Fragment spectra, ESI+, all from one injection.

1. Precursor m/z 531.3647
strong (>30%): 531.366 [precursor]
medium (5-30%): 195.100 [C9H16NaO3+] 337.274 [C21H37O3+ (loss of C9H15NaO3)]
weak (<5%): 229.146 251.127 [C14H19O4+] 264.265 338.283 529.406
Best ion formula, uncertain: C30H52NaO6+. Elutes at 9.3 min.

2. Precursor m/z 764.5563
strong (>30%): 184.074 705.483 [C39H71NaO7P+ (loss of C3H9N)] 764.556 [precursor]
medium (5-30%): 146.982 [C2H5NaO4P+] 185.077 279.267 559.510 625.520 [C41H69O4+ (loss of CH11NNaO3P)] 626.522 706.486
weak (<5%): 339.291 581.490 707.481
Best ion formula, uncertain: C42H80NNaO7P+. Confidence 0.64. Elutes at 9.4 min.

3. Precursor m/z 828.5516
strong (>30%): 146.982 [C2H5NaO4P+] 184.074 645.487 769.478 [C43H71NaO8P+ (loss of C3H9N)] 828.552
medium (5-30%): 86.097 [C5H12N+] 185.076 544.341 [C28H51NO7P+] 623.502 624.507 [C35H72NNaO4P+] 646.487 647.497 770.485 [C43H72NaO8P+•] 771.482
weak (<5%): 305.981 513.228 825.525 826.548
Best ion formula, uncertain: C46H80NNaO8P+. Confidence 0.89. Elutes at 9.6 min.

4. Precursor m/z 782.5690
strong (>30%): 184.073 [C5H15NO4P+]
medium (5-30%): 146.982 185.077 575.504 [C37H67O4+] 597.486 598.489 721.478 722.481 780.551 782.568 [precursor]
Best ion formula, uncertain: C44H81NO8P+. Confidence 0.70. Elutes at 10.3 min.

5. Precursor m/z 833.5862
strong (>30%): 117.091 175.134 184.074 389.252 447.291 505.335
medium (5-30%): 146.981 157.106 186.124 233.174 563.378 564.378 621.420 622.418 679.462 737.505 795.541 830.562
By mass alone: 117.091 C6H13O2+. Elutes at 10.5 min.

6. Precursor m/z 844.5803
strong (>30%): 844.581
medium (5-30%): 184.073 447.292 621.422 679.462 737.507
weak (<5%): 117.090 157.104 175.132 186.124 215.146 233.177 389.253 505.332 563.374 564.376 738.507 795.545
Unknown. Elutes at 10.5 min.

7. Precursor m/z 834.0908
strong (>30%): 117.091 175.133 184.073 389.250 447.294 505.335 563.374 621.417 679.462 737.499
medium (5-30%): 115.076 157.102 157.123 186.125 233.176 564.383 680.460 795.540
By mass alone: 157.102 C12H13+, 115.076 C6H11O2+. Elutes at 10.6 min.

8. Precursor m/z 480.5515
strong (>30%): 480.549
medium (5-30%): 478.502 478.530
Best ion formula, uncertain: C33H70N+. Elutes at 10.6 min.

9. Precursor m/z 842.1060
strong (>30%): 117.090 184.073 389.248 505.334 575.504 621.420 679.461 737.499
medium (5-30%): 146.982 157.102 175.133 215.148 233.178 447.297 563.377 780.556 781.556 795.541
By mass alone: 157.102 C12H13+. Elutes at 10.6 min.

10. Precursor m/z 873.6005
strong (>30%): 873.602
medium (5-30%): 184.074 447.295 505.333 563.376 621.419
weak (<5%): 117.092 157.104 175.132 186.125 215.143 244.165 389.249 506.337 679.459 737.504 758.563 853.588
By mass alone: 117.092 C6H13O2+. Elutes at 10.7 min.

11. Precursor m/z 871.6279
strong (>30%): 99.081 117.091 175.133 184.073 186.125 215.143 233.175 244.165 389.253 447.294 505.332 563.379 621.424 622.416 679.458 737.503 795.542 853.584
By mass alone: 117.091 C6H13O2+, 99.081 C6H11O+. Elutes at 10.8 min.

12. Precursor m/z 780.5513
strong (>30%): 184.073
medium (5-30%): 146.981 [C2H5NaO4P+] 575.506 597.486 598.488 721.479 [C39H71NaO8P+ (loss of C3H9N)] 722.481 723.492 [C39H73NaO8P+ (loss of C3H7N)] 780.552 [precursor]
weak (<5%): 185.078 576.508 599.499 [C37H68NaO4+ (loss of C5H12NO4P)]
Best ion formula, uncertain: C42H80NNaO8P+. Class: Glycerophospholipids. Confidence 0.62. Elutes at 10.9 min.

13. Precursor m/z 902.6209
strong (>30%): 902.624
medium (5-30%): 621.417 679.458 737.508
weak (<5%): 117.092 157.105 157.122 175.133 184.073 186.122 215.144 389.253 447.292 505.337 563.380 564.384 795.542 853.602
By mass alone: 157.122 C9H17O2+. Elutes at 10.9 min.

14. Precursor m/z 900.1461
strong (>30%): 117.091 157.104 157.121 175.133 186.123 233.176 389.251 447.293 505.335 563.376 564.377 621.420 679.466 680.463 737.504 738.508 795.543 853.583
By mass alone: 117.091 C6H13O2+. Elutes at 11.0 min.

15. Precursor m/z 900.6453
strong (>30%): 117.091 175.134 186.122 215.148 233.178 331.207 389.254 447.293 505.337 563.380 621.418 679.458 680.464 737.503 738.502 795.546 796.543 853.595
By mass alone: 117.091 C6H13O2+. Elutes at 11.0 min.

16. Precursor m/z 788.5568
strong (>30%): 184.073 729.483 [C41H71NaO7P+ (loss of C3H9N)] 788.559 [precursor]
medium (5-30%): 146.982 [C2H5NaO4P+] 185.078 279.268 [C19H35O+] 605.494 [C41H65O3+ (loss of C3H15NNaO4P)] 730.486 731.488 785.591
weak (<5%): 86.096 [C5H12N+] 164.007 583.511 606.495 649.518
Best ion formula, uncertain: C44H80NNaO7P+. Class: Glycerophospholipids. Confidence 0.58. Elutes at 11.0 min.

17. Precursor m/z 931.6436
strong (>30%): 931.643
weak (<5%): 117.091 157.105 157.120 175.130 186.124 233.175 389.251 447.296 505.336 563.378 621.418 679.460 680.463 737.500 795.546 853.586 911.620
By mass alone: 117.091 C6H13O2+. Elutes at 11.2 min.

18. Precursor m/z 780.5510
strong (>30%): 146.982 [C2H5NaO4P+] 184.074 597.487 721.476 [C39H71NaO8P+ (loss of C3H9N)] 780.553 [precursor]
medium (5-30%): 86.097 [C5H12N+] 389.306 [C25H41O3+] 390.310 496.333 575.504 [C37H67O4+] 576.508 577.520 [C37H69O4+] 598.488 599.501 600.504 722.481 723.493 [C39H73NaO8P+ (loss of C3H7N)] 724.498
Best ion formula, uncertain: C42H80NNaO8P+. Confidence 0.62. Elutes at 11.4 min.

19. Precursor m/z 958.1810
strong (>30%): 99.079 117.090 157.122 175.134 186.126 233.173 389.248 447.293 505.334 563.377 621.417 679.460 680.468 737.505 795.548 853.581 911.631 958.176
By mass alone: 157.122 C9H17O2+. Elutes at 11.5 min.

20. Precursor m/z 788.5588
strong (>30%): 146.981 [C2H5NaO4P+] 184.074 729.482 [C41H71NaO7P+ (loss of C3H9N)] 730.485 788.557 [precursor]
medium (5-30%): 86.097 [C5H12N+] 279.267 [C19H35O+] 583.513 [C42H65N+•] 605.491 606.494 731.493 747.493 785.548 786.052
weak (<5%): 164.005 280.274 649.516 732.494
Best ion formula, uncertain: C44H80NNaO7P+. Confidence 0.58. Elutes at 11.5 min.

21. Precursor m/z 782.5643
strong (>30%): 146.982 [C2H5NaO4P+] 184.073 597.486 721.478 780.553 782.563 [precursor]
medium (5-30%): 164.992 [C2H7NaO5P+] 185.078 575.503 576.507 577.522 598.485 599.501 600.494 [C36H67NNaO4+ (loss of C6H15O4P)] 722.478 723.488 724.495 729.483
Best ion formula, uncertain: C42H82NNaO8P+. Class: Glycerophospholipids. Confidence 0.86. Elutes at 11.6 min.

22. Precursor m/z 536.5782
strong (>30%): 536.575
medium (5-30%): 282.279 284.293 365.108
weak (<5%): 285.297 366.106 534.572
Best ion formula, uncertain: C36H74NO+. Elutes at 11.7 min.

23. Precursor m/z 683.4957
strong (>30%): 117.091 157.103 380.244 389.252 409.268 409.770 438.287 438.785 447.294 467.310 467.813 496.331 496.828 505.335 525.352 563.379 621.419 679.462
By mass alone: 117.091 C6H13O2+. Elutes at 11.9 min.

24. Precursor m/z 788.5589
strong (>30%): 146.981 [C2H5NaO4P+] 184.074 729.482 [C41H71NaO7P+ (loss of C3H9N)] 730.484 788.558 [precursor]
medium (5-30%): 86.096 [C5H12N+] 279.270 583.515 605.494 [C41H65O3+ (loss of C3H15NNaO4P)] 606.498 649.508 731.497 [C41H73NaO7P+ (loss of C3H7N)] 785.514
weak (<5%): 107.085 185.076 584.514 785.608 786.605
Best ion formula, uncertain: C44H80NNaO7P+. Confidence 0.58. Elutes at 12.1 min.

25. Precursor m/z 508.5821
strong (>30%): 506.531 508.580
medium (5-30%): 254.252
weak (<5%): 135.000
Likely inorganic or metal-containing ion. This scan alone may not settle the call. Confidence 0.78. Elutes at 12.4 min.

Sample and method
Source given for the study: food metagenome
Acquired on: maXis
Preparation in this study: Standard ethanol extraction; C18 reversed-phase UHPLC; Bruker maXis Impact Q-TOF, positive polarity data-dependent MS/MS.
Extract: ethanol
Method: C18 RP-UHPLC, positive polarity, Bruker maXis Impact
Data set: GFOP - Food - Plate5 meat
Tags: Global FoodOmics, food, metabolome, meat, raw, microbiome
